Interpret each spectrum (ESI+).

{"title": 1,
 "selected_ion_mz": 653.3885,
 "peaks": [[653.3879,999,"C33H58NaO11+ precursor"],[413.1809,157],[241.2186,59],[409.2596,43,"C23H37O6+"],[573.2551,40],[267.1179,38],[453.2093,27,"C21H34NaO9+"],[651.2711,27],[414.1795,27],[227.0919,25,"C11H15O5+"]]}
Annotation: Likely formula C33H58O11 ([M+Na]+, ion C33H58NaO11+). This scan alone may not settle the call. Confidence 0.84. Retention time: 10.0 min.

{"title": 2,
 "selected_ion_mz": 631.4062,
 "peaks": [[241.2161,999,"C15H29O2+"],[245.1417,344],[427.3022,216,"C24H43O6+"],[431.2300,201,"C21H35O9+"],[187.0977,199,"C9H15O4+"],[613.3965,181,"C33H57O10+"],[242.2202,148],[373.1888,109],[614.3944,94],[169.0867,67,"C9H13O3+"]]}
Annotation: Likely formula C33H58O11 ([M+H]+, ion C33H59O11+). Another ion of the same compound would help confirm this. Confidence 0.81. Retention time: 10.0 min.

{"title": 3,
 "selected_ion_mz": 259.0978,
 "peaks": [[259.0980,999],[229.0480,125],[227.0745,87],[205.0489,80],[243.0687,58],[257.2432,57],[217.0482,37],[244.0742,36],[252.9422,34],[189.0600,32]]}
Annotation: Likely formula C15H14O4 ([M+H]+, ion C15H15O4+). Retention time: 10.0 min.

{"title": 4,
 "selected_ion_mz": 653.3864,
 "peaks": [[653.3888,999,"C33H58NaO11+ precursor"],[413.1815,158,"C20H29O9+"],[241.2198,52],[227.0941,44],[409.2607,37,"C23H37O6+"],[414.1814,31],[163.1469,24],[245.1394,19,"C12H21O5+"],[449.2864,19],[650.2454,19]]}
Annotation: Likely formula C33H58O11 ([M+Na]+, ion C33H58NaO11+). This scan alone may not settle the call. Confidence 0.85. Retention time: 10.0 min.

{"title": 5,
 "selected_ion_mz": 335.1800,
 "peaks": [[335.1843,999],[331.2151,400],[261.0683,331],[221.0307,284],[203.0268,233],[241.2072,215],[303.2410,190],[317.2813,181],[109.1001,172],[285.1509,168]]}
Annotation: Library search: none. No formula scored well. Retention time: 10.0 min.

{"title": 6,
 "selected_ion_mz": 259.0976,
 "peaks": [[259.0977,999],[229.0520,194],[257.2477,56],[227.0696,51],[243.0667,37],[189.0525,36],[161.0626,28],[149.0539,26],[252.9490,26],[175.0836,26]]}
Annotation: Tentative composition C15H15O4+. Retention time: 10.1 min.

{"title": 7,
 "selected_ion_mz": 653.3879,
 "peaks": [[653.3859,999,"C33H58NaO11+ precursor"],[413.1791,179],[414.1852,77],[227.0895,49],[267.1216,44],[241.2117,34],[409.2525,34,"C21H38NaO6+"],[449.2858,26],[367.2063,22,"C18H32NaO6+"],[169.0450,22]]}
Annotation: Likely formula C33H58O11 ([M+Na]+, ion C33H58NaO11+). This scan alone may not settle the call. Confidence 0.85. Retention time: 10.1 min.

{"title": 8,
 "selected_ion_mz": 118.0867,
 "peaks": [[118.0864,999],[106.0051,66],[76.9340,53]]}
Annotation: Tentative composition C5H12NO2+. This scan alone may not settle the call. Retention time: 10.1 min.

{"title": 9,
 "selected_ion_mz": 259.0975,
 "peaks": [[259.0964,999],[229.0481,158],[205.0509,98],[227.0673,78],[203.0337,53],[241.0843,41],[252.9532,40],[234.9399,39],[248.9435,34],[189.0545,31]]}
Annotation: Tentatively Xanthoxyletin, COc1c2c(cc3oc(=O)ccc13)OC(C)(C)C=C2 or a related isomer (C15H14O4, [M+H]+). Retention time: 10.1 min.

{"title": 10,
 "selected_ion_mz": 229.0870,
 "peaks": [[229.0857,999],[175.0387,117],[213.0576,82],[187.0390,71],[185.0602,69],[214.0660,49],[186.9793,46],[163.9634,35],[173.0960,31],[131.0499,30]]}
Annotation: The ion is C14H13O3+. Retention time: 10.1 min.

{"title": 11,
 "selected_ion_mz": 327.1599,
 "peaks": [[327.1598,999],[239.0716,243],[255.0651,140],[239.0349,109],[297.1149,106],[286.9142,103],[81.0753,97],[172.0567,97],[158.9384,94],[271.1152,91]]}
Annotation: Tentative composition C20H23O4+. Retention time: 10.2 min.

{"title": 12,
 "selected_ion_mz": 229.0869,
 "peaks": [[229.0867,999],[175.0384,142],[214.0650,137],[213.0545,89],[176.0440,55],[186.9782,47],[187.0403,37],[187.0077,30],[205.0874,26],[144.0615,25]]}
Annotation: Tentative composition C14H13O3+. Retention time: 10.2 min.

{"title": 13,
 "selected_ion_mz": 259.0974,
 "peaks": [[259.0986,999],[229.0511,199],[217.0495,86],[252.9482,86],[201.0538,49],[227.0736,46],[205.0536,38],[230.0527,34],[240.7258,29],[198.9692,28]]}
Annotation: Tentative composition C15H15O4+. Retention time: 10.2 min.

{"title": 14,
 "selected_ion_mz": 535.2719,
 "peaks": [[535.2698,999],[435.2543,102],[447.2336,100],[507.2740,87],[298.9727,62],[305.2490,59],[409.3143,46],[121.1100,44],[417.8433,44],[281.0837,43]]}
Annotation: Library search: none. No formula scored well. Losses from the precursor: CO to 507.2740. Retention time: 10.2 min.

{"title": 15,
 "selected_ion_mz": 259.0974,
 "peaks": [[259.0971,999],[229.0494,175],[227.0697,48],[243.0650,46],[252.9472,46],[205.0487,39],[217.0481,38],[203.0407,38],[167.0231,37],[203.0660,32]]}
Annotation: Tentative composition C15H15O4+. Retention time: 10.2 min.

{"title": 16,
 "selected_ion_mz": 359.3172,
 "peaks": [[267.2664,999,"C18H35O+"],[341.3075,574,"C21H41O3+"],[95.0833,418],[268.2768,258],[123.1168,198,"C9H15+"],[109.1004,167,"C8H13+"],[285.2735,148],[260.0993,137],[227.0279,118],[267.2029,114]]}
Annotation: Likely formula C21H42O4 ([M+H]+, ion C21H43O4+). Confidence 0.78. Retention time: 10.2 min.

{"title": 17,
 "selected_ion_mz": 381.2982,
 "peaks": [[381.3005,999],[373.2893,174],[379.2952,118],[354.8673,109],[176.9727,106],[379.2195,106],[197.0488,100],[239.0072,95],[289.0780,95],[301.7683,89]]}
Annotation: Tentative composition C23H41O4+. This scan alone may not settle the call. Retention time: 10.2 min.

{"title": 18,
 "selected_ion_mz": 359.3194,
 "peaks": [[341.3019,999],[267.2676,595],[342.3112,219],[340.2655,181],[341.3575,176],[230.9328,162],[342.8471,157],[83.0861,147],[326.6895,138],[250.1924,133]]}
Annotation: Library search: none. No formula scored well. Small ions: 83.0861 C6H11+. Retention time: 10.3 min.

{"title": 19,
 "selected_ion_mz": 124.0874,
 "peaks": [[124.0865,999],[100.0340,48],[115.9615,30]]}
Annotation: Tentative composition C6H10N3+. This scan alone may not settle the call. Retention time: 10.3 min.

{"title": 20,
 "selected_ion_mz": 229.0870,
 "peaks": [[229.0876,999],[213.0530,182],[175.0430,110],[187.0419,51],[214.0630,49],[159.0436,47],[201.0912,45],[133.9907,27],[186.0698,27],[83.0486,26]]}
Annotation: Likely formula C14H12O3 ([M+H]+, ion C14H13O3+). Retention time: 10.3 min.

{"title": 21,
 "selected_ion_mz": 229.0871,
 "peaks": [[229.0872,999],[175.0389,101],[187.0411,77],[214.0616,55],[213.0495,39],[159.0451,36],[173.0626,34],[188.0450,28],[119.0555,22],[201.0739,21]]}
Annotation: Tentative composition C14H13O3+. Retention time: 10.3 min.

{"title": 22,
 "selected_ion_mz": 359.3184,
 "peaks": [[267.2692,999,"C18H35O+"],[341.3021,556,"C21H41O3+"],[268.2693,149],[129.0597,135],[110.1056,117],[97.1020,110,"C7H13+"],[245.1688,110],[85.1023,106,"C6H13+"],[297.0851,106],[318.1794,106]]}
Annotation: A weak lead: MG 18:0, C21H42O4, [M+H]+. This scan alone may not settle the call. Confidence 0.52. Retention time: 10.4 min.

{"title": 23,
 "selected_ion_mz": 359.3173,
 "peaks": [[341.3059,999,"C21H41O3+"],[267.2695,753,"C18H35O+"],[268.2695,171],[85.0999,109,"C6H13+"],[109.1008,93,"C8H13+"],[321.9195,80],[249.2563,70,"C18H33+"],[342.3096,62],[81.0702,56,"C6H9+"],[249.2779,56]]}
Annotation: A weak lead: MG 18:0, C21H42O4, [M+H]+. Confidence 0.65. Retention time: 10.4 min.

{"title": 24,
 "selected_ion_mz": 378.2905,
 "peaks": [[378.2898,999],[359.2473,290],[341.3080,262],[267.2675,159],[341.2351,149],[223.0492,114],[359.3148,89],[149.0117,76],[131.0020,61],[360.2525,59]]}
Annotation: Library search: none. No formula scored well. Retention time: 10.4 min.

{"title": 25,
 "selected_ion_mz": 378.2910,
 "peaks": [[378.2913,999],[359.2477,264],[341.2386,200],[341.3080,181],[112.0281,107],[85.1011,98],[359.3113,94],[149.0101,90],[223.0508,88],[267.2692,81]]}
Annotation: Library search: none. No formula scored well. Small ions: 85.1011 C6H13+. Retention time: 10.4 min.

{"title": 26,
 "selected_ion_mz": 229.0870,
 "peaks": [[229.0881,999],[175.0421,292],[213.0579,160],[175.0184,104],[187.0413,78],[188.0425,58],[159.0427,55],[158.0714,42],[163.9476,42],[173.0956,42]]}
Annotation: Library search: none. No formula scored well. Losses from the precursor: C3H6 to 187.0413. Retention time: 10.5 min.

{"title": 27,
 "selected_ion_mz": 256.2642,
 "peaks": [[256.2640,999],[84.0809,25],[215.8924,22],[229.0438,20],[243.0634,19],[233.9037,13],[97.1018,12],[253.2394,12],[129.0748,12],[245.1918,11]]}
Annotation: Tentative composition C16H34NO+. Retention time: 10.5 min.

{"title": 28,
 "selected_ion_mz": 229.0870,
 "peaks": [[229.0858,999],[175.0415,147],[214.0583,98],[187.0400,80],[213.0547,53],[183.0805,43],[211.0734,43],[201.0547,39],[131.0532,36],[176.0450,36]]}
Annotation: Likely formula C14H12O3 ([M+H]+, ion C14H13O3+). Retention time: 10.5 min.

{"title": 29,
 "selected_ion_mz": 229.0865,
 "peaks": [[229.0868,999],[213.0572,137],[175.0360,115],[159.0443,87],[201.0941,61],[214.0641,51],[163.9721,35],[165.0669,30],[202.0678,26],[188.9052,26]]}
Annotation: Tentative composition C14H13O3+. Retention time: 10.5 min.

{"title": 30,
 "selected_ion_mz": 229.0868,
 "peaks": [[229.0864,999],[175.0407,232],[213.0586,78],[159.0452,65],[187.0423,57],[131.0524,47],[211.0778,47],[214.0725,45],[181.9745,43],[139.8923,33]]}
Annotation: Tentative composition C14H13O3+. Retention time: 10.5 min.

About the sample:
Sample origin: Citrus sinensis
MS platform: maXis 4G
Preparation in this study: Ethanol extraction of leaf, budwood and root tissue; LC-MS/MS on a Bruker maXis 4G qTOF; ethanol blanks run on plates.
Health: Survivor
Disease rating: 1.5
Material: Leaf
Setting: orchard grove
Genotype: rootstock Swingle
Strain: Hamlin scion
Extract: ethanol
Title: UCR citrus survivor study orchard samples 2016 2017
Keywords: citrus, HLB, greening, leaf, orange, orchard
